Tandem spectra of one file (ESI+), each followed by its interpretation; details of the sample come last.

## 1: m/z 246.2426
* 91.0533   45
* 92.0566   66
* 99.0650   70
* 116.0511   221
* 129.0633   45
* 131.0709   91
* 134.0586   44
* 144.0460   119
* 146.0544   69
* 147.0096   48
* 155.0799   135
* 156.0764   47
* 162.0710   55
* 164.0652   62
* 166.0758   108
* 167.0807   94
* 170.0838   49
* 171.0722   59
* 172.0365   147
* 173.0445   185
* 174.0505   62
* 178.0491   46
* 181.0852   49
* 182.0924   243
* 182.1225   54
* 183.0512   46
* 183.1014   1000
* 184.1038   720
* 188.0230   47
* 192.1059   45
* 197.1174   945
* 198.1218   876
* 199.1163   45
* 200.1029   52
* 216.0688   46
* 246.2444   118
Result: Composition C14H32NO2+; not identified further. This scan alone may not settle the call. Much of the strong signal is not assigned to this ion. It comes off at 272 s.

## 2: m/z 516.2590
* 183.1020   24
* 197.1183   104
* 212.1068   71 [C14H14NO+]
* 213.1115   89 [C11H17O4+]
* 226.1234   100
* 227.1281   1000 [C12H19O4+]
* 228.1313   149
* 448.3409   38
* 516.2576   53 [C28H38NO8+ (precursor)]
Result: Best ion formula, uncertain: C28H38NO8+. This scan alone may not settle the call. Confidence 0.72. It comes off at 241 s.

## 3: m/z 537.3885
* 84.0802   77 [C5H10N+]
* 107.0847   49 [C8H11+]
* 114.0701   61
* 128.0696   54 [C6H10NO2+]
* 129.1037   67
* 130.0863   154 [C6H12NO2+]
* 147.1108   107
* 148.0616   45
* 156.0637   46
* 159.1187   52
* 169.0980   40
* 183.1034   44
* 199.1481   63 [C15H19+]
* 211.1402   64
* 213.1619   40
* 227.1417   62
* 227.1841   51
* 243.1739   49 [C17H23O+]
* 251.1825   48
* 295.2094   43
* 319.2460   52
* 320.2493   42
* 337.2511   282
* 338.2524   134
* 355.2616   41
* 407.1450   42
* 464.2408   49
* 472.3423   72 [C29H46NO4+]
* 483.3580   658 [C30H47N2O3+]
* 484.3591   107
* 501.3684   566 [C30H49N2O4+]
* 502.3690   95
* 518.3577   52
* 519.3806   268
* 520.3804   138
* 537.3889   1000 [C30H53N2O6+ (precursor)]
Result: [M+H]+ of C30H52N2O6; best candidate, uncertain: Lys-CA, CC(CCC(=O)NC(CCCCN)C(=O)O)C1CCC2C3C(O)CC4CC(O)CCC4(C)C3CC(O)C12C. Confidence 0.53. It comes off at 259 s.
Ranked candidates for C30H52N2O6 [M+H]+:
- Lys-CA, CC(CCC(=O)NC(CCCCN)C(=O)O)C1CCC2C3C(O)CC4CC(O)CCC4(C)C3CC(O)C12C: 0.53
- not listed: 0.47

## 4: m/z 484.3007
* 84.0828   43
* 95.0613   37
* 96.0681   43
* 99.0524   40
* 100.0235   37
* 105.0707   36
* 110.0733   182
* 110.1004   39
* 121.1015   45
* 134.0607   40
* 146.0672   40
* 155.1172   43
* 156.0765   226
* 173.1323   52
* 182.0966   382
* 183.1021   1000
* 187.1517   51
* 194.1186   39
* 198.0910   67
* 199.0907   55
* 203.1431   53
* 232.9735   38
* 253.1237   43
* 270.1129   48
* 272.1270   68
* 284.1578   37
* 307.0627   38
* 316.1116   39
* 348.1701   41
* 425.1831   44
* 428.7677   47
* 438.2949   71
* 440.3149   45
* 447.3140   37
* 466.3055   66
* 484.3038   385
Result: By mass alone: 173.1323 C13H17+, 156.0765 C6H10N3O2+. It comes off at 237 s.

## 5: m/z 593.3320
* 343.1644   1000 [C19H23N2O4+]
* 344.1702   539
* 345.1756   139
* 466.2325   36
* 467.2386   57
* 468.2471   63 [C26H34N3O5+]
* 469.2600   45
* 470.2572   33
* 591.3185   95
* 593.3292   78 [C33H45N4O6+ (precursor)]
Result: Ion C33H45N4O6+, likely [M+H]+ of C33H44N4O6; structure open. Confidence 0.87. It comes off at 249 s.
Ranked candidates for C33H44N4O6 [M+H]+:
- CCC1=C(C)C(=O)NC1CC1=NC(=Cc2[nH]c(CC3NC(=O)C(CC)C3C)c(C)c2CCC(=O)O)C(CCC(=O)O)=C1C (in silico): 0.12
- CCC=C(C)C(Cc1[nH]c(C=C2N=C(CC3NC(=O)C(C)=C3CC)C(C)=C2CCC(=O)O)c(CCC(=O)O)c1C)NC=O: 0.04
- not listed: 0.84

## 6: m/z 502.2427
* 107.0867   20
* 183.1072   20
* 185.1358   23
* 196.1114   124 [C14H14N+]
* 197.1179   1000 [C11H17O3+]
* 198.1209   119
Result: Best ion formula, uncertain: C27H36NO8+. This scan alone may not settle the call. Confidence 0.78. It comes off at 236 s.

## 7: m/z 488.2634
* 196.1112   103 [C14H14N+]
* 197.1175   1000 [C11H17O3+]
* 198.1207   128
Result: Best ion formula, uncertain: C27H38NO7+. This scan alone may not settle the call. Confidence 0.78. It comes off at 278 s.

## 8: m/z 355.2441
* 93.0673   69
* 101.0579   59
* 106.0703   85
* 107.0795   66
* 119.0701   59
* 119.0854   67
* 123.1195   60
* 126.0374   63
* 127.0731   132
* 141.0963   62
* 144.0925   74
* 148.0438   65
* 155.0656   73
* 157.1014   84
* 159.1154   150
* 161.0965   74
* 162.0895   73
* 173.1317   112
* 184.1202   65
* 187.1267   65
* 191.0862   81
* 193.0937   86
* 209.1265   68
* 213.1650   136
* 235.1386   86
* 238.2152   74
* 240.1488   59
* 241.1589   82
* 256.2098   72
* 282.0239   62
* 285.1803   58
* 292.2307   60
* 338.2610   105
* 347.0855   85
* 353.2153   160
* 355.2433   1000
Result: Best ion formula, uncertain: C18H36NaO5+. This ion alone may not settle the call. It comes off at 280 s.

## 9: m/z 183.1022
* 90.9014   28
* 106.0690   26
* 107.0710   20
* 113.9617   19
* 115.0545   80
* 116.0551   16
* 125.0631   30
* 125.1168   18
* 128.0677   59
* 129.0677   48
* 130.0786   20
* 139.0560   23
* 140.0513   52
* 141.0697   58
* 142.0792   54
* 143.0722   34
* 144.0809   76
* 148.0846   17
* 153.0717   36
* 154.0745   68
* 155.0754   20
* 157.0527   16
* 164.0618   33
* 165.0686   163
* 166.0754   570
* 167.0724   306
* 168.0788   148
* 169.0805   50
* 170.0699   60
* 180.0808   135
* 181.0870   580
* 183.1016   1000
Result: Precursor loses NH3 to 166.0754. By mass alone: 141.0697 C11H9+. It comes off at 248 s.

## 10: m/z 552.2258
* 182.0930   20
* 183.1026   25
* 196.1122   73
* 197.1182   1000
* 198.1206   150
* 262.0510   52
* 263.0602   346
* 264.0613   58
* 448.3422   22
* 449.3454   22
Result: Best ion formula, uncertain: C23H38NO14+. This scan alone may not settle the call. It comes off at 245 s.

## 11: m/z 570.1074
* 115.0353   55
* 120.1368   77
* 136.1096   51
* 156.0927   60
* 163.0912   54
* 171.1049   68
* 196.1120   61 [C14H14N+]
* 197.1185   665
* 198.1208   191
* 208.0982   66
* 211.1006   55
* 216.1207   65
* 256.0685   63
* 260.1227   54
* 263.0619   109
* 266.1546   66
* 270.1879   55
* 272.1086   63
* 306.0813   52 [C11H16NO9+]
* 308.0886   60
* 320.2123   53
* 324.0205   54
* 348.0818   101 [C21H16O3S+•]
* 349.0897   88 [C21H17O3S+]
* 351.0887   69 [C17H19O6S+]
* 353.2830   52
* 374.0721   78 [C14H16NO11+]
* 376.0078   59
* 390.0407   1000 [C18H14O8S+•]
* 391.0459   245
* 392.0521   109
* 397.8551   62
* 408.0510   151
* 426.1574   73
* 520.7418   63
* 570.1079   163 [C27H24NO11S+ (precursor)]
Result: Best ion formula, uncertain: C27H24NO11S+. This scan alone may not settle the call. Confidence 0.68. It comes off at 236 s.

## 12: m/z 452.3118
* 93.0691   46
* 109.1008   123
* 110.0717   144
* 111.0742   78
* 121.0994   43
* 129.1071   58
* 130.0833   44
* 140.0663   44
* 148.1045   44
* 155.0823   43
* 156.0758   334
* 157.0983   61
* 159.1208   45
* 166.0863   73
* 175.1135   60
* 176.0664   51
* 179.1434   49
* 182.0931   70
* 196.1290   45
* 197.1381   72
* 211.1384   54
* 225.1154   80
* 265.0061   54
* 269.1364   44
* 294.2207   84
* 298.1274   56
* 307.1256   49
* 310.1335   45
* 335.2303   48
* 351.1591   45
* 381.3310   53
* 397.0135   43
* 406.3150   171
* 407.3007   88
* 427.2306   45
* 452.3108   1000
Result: Best ion formula, uncertain: C24H42N3O5+. This scan alone may not settle the call. It comes off at 262 s.

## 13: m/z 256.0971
* 93.0580   48
* 95.0912   62
* 110.0593   62 [C6H8NO+]
* 119.0502   49
* 124.0225   53
* 126.0444   57
* 128.0619   66
* 131.0025   50
* 136.0473   52
* 142.0873   41
* 143.0837   75
* 144.0833   45
* 146.9583   48
* 152.0622   147 [C12H8+•]
* 153.0700   661 [C12H9+]
* 154.0766   65
* 166.9196   56
* 167.0756   41
* 167.8593   42
* 168.0787   103
* 169.0882   549 [C12H11N+•]
* 170.0969   1000 [C12H12N+]
* 171.0983   214
* 180.0991   56
* 183.1031   40
* 194.0886   40
* 196.0736   162
* 206.9355   56
* 212.2090   59
* 213.1079   48
* 214.0862   704 [C13H12NO2+]
* 215.0890   208
* 221.0283   43
* 252.1122   50
* 256.0966   137 [C15H14NO3+ (precursor)]
Result: [M+H]+ of C15H13NO3; best candidate, uncertain: 4-(4-acetamidophenyl)benzoic acid, CC(=O)Nc1ccc(-c2ccc(C(=O)O)cc2)cc1. Confidence 0.60. It comes off at 246 s.
Ranked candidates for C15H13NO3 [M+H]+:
- 4-(4-acetamidophenyl)benzoic acid, CC(=O)Nc1ccc(-c2ccc(C(=O)O)cc2)cc1: 0.60
- 4-(3-acetamidophenyl)benzoic acid, CC(=O)Nc1cccc(-c2ccc(C(=O)O)cc2)c1: 0.03
- not listed: 0.37

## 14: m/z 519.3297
* 157.0976   39
* 175.1478   35
* 183.1017   95 [C10H15O3+]
* 184.0867   50
* 197.1169   42 [C11H17O3+]
* 210.0901   64
* 211.0968   1000 [C11H15O4+]
* 212.1002   200
* 221.1585   21
* 227.1273   66 [C12H19O4+]
* 241.1978   24
Result: Best ion formula, uncertain: C30H47O7+. This scan alone may not settle the call. Confidence 0.64. It comes off at 279 s.

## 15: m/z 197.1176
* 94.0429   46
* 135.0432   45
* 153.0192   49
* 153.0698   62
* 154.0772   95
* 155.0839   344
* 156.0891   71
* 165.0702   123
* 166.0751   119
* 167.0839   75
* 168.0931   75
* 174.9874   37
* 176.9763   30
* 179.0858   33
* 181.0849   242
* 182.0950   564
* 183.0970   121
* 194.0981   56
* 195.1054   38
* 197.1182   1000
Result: Precursor loses CH5N to 166.0751. It comes off at 242 s.

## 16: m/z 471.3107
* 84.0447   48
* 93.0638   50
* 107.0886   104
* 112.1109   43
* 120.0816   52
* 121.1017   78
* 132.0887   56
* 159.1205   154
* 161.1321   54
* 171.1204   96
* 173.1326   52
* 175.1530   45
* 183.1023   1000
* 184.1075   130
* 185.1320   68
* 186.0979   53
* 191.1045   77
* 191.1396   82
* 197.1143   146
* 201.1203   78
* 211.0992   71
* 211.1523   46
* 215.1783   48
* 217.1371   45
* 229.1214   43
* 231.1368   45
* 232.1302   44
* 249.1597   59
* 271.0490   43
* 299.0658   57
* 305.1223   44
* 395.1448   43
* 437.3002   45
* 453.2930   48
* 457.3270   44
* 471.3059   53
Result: Composition C29H43O5+; not identified further. This scan alone may not settle the call. It comes off at 277 s.

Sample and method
Organism or sample type: Mus musculus
Acquired on: impact
Health: healthy
Material: caecum tissue
Extract: methanol-water (1:1)
Method: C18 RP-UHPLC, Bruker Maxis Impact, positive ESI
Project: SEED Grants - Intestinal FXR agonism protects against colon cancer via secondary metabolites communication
Keywords: SEED Grants, Mouse, GNPS, Metabolomics
Repository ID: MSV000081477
